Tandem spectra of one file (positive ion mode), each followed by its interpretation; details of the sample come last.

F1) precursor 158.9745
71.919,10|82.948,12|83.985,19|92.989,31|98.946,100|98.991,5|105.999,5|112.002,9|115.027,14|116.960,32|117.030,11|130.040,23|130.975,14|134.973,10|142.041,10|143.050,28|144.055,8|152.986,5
Likely inorganic or metal-containing ion. A better scan would help confirm this. Confidence 0.78. Elutes at 1.8 min.

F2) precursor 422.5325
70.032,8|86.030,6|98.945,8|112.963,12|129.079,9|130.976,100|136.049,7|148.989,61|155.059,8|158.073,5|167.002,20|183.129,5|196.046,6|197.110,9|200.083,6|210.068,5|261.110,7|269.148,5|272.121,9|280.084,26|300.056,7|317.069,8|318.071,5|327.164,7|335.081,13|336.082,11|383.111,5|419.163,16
Likely inorganic or metal-containing ion. A better scan would help confirm this. Confidence 0.78. Elutes at 1.7 min.

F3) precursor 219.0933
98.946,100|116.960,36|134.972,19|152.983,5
Likely inorganic or metal-containing ion. Confidence 0.80. Elutes at 1.8 min.

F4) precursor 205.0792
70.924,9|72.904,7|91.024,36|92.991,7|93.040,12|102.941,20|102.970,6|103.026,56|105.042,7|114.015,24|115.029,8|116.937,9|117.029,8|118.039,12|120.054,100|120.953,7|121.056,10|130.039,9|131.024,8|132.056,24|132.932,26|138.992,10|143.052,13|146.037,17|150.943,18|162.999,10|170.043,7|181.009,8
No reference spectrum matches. No confident formula. Neutral losses: C3H9NO2 to 114.015. Elutes at 1.4 min.

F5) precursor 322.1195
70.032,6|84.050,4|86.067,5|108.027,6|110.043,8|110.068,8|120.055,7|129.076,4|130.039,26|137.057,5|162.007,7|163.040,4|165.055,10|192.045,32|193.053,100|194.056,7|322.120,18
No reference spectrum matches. Candidate ion formulas, none certain: C18H16N3O3+ 0.25. Elutes at 1.3 min.

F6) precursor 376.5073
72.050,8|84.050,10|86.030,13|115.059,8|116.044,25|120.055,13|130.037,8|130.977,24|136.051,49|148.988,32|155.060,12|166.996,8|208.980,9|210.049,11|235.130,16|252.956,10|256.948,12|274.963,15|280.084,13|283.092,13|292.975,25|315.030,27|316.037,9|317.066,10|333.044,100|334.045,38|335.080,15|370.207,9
Likely inorganic or metal-containing ion. A better scan would help confirm this. Confidence 0.78. Elutes at 1.5 min.

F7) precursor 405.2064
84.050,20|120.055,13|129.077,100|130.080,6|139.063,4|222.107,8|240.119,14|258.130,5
Likely magnesium adduct ion: MgC14H34N2O8Na+. Confidence 0.58. Elutes at 2.1 min.

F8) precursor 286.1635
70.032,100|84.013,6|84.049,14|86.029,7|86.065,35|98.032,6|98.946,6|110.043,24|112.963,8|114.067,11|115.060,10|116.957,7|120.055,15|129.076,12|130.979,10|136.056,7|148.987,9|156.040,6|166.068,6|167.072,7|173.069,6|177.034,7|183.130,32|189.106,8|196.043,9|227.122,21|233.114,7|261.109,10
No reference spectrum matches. No confident formula. Small ions: 120.055 C6H6N3+, 114.067 C4H8N3O+. Elutes at 1.4 min.

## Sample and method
Organism listed for the study: Skin microbe isolates
Acquired on: impact HD
Preparation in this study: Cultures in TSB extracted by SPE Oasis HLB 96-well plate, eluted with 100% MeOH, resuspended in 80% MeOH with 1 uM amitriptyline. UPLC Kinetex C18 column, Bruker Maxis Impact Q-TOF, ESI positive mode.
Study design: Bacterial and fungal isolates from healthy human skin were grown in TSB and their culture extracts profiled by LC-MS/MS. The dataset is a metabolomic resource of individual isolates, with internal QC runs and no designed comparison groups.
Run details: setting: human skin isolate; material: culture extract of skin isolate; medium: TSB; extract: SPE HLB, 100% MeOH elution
Title: Human Skin Microbiome Isolates
MassIVE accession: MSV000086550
